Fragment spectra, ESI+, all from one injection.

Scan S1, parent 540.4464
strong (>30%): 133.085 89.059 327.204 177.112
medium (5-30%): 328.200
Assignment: C28H62NO8+; most likely C28H58O8 as [M+NH4]+. No structure assigned. A better scan would help confirm this. Confidence 0.91. Retention 8.5 min.
Ranked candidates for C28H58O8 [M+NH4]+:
- 0.47 CCCCCCCCCCCCCCOCCOCCOCCOCCOCCOCCOCCO
- 0.53 other

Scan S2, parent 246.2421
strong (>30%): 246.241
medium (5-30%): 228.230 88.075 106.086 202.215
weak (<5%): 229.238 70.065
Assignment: Ion formula C14H32NO2+; adduct and structure open. Retention 5.1 min.

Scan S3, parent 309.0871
strong (>30%): 263.081 [C16H11N2O2+ loss of CH2O2]
medium (5-30%): 264.084 206.083 [C14H10N2+•] 207.090 281.092 [C16H13N2O3+ loss of CO] 235.086 [C15H11N2O+ loss of C2H2O3] 309.088 [C17H13N2O4+ (precursor)]
weak (<5%): 205.075 [C14H9N2+ loss of C3H4O4]
Assignment: [M+H]+ of C17H12N2O4, probably Flazin, O=C(O)c1cc2c([nH]c3ccccc32)c(-c2ccc(CO)o2)n1. Confidence 0.81. Retention 4.6 min.
Ranked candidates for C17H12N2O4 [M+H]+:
- 0.81 Flazin, O=C(O)c1cc2c([nH]c3ccccc32)c(-c2ccc(CO)o2)n1
- 0.19 other

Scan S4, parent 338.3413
strong (>30%): 135.116 [C10H15+] 97.100 [C7H13+] 338.342 [C22H44NO+ (precursor)] 114.091 [C6H12NO+] 83.085 [C6H11+] 149.132 [C11H17+ loss of C11H27NO] 121.101 [C9H13+] 111.080 [C7H11O+] 109.101 [C8H13+] 321.315 [C22H41O+ loss of NH3] 95.085 [C7H11+] 139.111 [C9H15O+ loss of C13H29N] 303.302 [C22H39+ loss of H2O + NH3] 97.064 [C6H9O+] 100.075 [C5H10NO+] 125.095 [C8H13O+] 107.085 [C8H11+] 111.116 [C8H15+] 128.106 81.070 [C6H9+] 69.071
medium (5-30%): 163.149
Assignment: C22H44NO+; most likely C22H43NO as [M+H]+. No structure assigned. Likely class: Fatty Acyls. Confidence 0.97. Retention 9.8 min.

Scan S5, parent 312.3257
strong (>30%): 312.326 [C20H42NO+ (precursor)]
medium (5-30%): 88.075 [C4H10NO+]
weak (<5%): 149.062 242.283 [C16H36N+ loss of C4H6O]
Assignment: C20H42NO+; most likely C20H41NO as [M+H]+. No structure assigned. Confidence 0.70. Retention 9.4 min.

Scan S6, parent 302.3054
strong (>30%): 302.305 [C18H40NO2+ (precursor)]
medium (5-30%): 284.295 [C18H38NO+ loss of H2O] 106.086 [C4H12NO2+ loss of C14H28] 149.012 88.077
weak (<5%): 211.043 98.975
Assignment: Ion formula C18H40NO2+; adduct and structure open. A better scan would help confirm this. Confidence 0.98. Retention 6.5 min.
Ranked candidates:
- 0.29 stearic acid, CCCCCCCCCCCCCCCCCC(=O)O as [M+NH4]+
- 0.04 2,2'-(Tetradecylimino)diethanol, CCCCCCCCCCCCCCN(CCO)CCO as [M+H]+
- 0.67 other

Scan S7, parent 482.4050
strong (>30%): 133.086 283.172 89.059 177.112 149.094
medium (5-30%): 239.149 [C10H23O6+] 480.557 195.120
Assignment: C25H56NO7+; most likely C25H52O7 as [M+NH4]+. No structure assigned. Confidence 0.86. Retention 8.2 min.
Ranked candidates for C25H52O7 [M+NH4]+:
- 0.24 CCCCCCCCCCCCCOCCOCCOCCOCCOCCOCCO
- 0.08 CCCCCCCCCCCC(C)OCCOCCOCCOCCOCCOCCO (in silico)
- 0.68 other

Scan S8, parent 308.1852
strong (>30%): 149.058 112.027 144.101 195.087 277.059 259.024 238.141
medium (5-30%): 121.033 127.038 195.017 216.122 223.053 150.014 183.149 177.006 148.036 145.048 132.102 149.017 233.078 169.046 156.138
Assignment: Best ion formula, uncertain: C17H26NO4+. Much of the strong signal is not assigned to this ion. Retention 5.6 min.

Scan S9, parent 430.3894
strong (>30%): 311.294 [C20H39O2+ loss of C5H13NO2]
medium (5-30%): 312.300 430.388 [C25H52NO4+ (precursor)]
Assignment: [M]+ of C25H52NO4; a weak lead is bis(2-hydroxyethyl)-methyl-(2-octadecanoyloxyethyl)azanium, CCCCCCCCCCCCCCCCCC(=O)OCC[N+](C)(CCO)CCO or something close to it. Confidence 0.62. Retention 8.1 min.
Ranked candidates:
- 0.62 bis(2-hydroxyethyl)-methyl-(2-octadecanoyloxyethyl)azanium, CCCCCCCCCCCCCCCCCC(=O)OCC[N+](C)(CCO)CCO as [M]+
- 0.04 2-(2-prop-2-enoxyethoxy)ethyl octadecanoate, C=CCOCCOCCOC(=O)CCCCCCCCCCCCCCCCC as [M+NH4]+
- 0.03 2-[2-[2-(methylamino)ethoxy]ethoxy]ethyl octadecanoate, CCCCCCCCCCCCCCCCCC(=O)OCCOCCOCCNC as [M+H]+
- 0.31 other

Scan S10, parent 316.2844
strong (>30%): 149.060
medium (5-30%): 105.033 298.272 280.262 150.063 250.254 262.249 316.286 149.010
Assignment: C18H38NO3+; most likely C18H37NO3 as [M+H]+. No structure assigned. Retention 6.2 min.

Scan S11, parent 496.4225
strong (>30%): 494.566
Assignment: Best ion formula, uncertain: C26H58NO7+. A better scan would help confirm this. Much of the strong signal is not assigned to this ion. Retention 8.5 min.

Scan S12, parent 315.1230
strong (>30%): 149.059 [C9H9O2+ loss of C9H10O3] 105.033 [C7H5O+]
medium (5-30%): 150.062 149.020 130.999
Assignment: [M+H]+ of C18H18O5; probably Diethylene glycol dibenzoate, O=C(OCCOCCOC(=O)c1ccccc1)c1ccccc1 or a near isomer. Confidence 0.89. Retention 4.6 min.
Ranked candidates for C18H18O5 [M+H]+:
- 0.42 Diethylene glycol dibenzoate, O=C(OCCOCCOC(=O)c1ccccc1)c1ccccc1
- 0.58 other

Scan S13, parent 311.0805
strong (>30%): 156.076 [C6H10N3O2+ from *Nc1cc(OC)nc(OC)n1] 156.011 [C6H6NO2S+ from *S(=O)(=O)c1ccc(N)cc1] 108.044 [C6H6NO+]
medium (5-30%): 92.049 [C6H6N+ from *c1ccc(N)cc1] 311.080 [C12H15N4O4S+ (precursor)] 245.103 [C12H13N4O2+ loss of H2O2S] 154.060 [C6H8N3O2+ from *Nc1cc(OC)nc(OC)n1] 218.023 [C6H8N3O4S+ from *S(=O)(=O)Nc1cc(OC)nc(OC)n1] 173.057 155.068 157.079
weak (<5%): 230.080 141.053
Assignment: [M+H]+ of C12H14N4O4S, probably Sulfadimethoxine, COc1cc(NS(=O)(=O)c2ccc(N)cc2)nc(OC)n1. Confidence 0.79. Retention 4.4 min.
Ranked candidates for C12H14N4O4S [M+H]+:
- 0.79 Sulfadimethoxine, COc1cc(NS(=O)(=O)c2ccc(N)cc2)nc(OC)n1
- 0.09 sulphamoprine, COc1cc(OC)nc(NS(=O)(=O)c2ccc(N)cc2)n1
- 0.05 Sulfadoxine, COc1ncnc(NS(=O)(=O)c2ccc(N)cc2)c1OC
- 0.07 other

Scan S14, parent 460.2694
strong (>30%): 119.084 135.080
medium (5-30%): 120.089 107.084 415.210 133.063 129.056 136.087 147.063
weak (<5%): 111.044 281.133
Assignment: Fragments with one fitting formula: 135.080 C9H11O+, 119.084 C9H11+. No formula scored well. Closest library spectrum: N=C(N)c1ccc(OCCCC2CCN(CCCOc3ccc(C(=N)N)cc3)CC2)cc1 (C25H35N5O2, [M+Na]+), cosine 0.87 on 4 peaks; too weak to name it. Retention 6.3 min.

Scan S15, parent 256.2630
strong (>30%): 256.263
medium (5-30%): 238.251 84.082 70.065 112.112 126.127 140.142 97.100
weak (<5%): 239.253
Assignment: Ion formula C16H34NO+; adduct and structure open. A better scan would help confirm this. Retention 9.3 min.

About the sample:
Source given for the study: food metagenome
Mass spectrometer: maXis
Study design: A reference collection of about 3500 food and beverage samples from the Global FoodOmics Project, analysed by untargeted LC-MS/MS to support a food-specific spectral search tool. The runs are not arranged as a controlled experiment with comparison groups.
Material: food and beverage
Extract: ethanol
Method: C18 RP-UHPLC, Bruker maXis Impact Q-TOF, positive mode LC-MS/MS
Project: Global Foodomics dataset 3500
